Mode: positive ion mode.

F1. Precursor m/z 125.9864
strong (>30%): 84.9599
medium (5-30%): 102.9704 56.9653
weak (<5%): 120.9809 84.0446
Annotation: Probably not a sample metabolite as such: calcium adduct ion, CaC3H4NO2+. Confidence 0.65. It comes off at 8.2 min.

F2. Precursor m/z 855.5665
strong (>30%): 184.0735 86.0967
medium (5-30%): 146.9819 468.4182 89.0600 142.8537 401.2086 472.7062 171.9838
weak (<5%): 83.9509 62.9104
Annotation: By mass alone: 89.0600 C4H9O2+, 86.0967 C5H12N+. It comes off at 7.1 min.

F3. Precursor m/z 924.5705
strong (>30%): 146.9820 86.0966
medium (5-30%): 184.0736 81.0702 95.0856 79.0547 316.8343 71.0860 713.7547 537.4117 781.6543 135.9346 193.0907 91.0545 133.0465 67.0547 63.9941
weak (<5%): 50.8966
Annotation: By mass alone: 95.0856 C7H11+, 91.0545 C7H7+, 86.0966 C5H12N+, 81.0702 C6H9+, 79.0547 C6H7+, 71.0860 C5H11+, 67.0547 C5H7+. It comes off at 8.2 min.

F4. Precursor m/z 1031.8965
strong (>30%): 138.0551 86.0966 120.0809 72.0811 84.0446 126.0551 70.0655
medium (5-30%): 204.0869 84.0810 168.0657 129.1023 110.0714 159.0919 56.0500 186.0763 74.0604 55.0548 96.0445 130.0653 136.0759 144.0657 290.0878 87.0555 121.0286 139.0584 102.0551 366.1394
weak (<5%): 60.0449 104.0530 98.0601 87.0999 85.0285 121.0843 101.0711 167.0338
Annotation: By mass alone: 168.0657 C8H10NO3+, 159.0919 C10H11N2+, 144.0657 C6H10NO3+, 138.0551 C7H8NO2+, 136.0759 C8H10NO+, 130.0653 C9H8N+, 129.1023 C6H13N2O+, 126.0551 C6H8NO2+, 120.0809 C8H10N+, 110.0714 C5H8N3+, 102.0551 C4H8NO2+, 96.0445 C5H6NO+, 87.0555 C3H7N2O+, 86.0966 C5H12N+, 84.0810 C5H10N+, 84.0446 C4H6NO+, 74.0604 C3H8NO+, 72.0811 C4H10N+, 70.0655 C4H8N+, 56.0500 C3H6N+, 55.0548 C4H7+. Possible markers: 120.0809 (phenylalanine immonium), 86.0966 (leucine or isoleucine immonium), 84.0810 (lysine or pipecolate immonium). It comes off at 4.0 min.

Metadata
Instrument: Q Exactive
Study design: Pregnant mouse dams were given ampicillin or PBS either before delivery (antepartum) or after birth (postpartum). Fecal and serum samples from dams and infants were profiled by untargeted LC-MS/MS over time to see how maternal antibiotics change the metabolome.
This injection: run type: blank; method: C18 positive mode DDA Q Exactive
Project: Maternal Infant Mouse Antibiotics
Keywords: antibiotics, milk
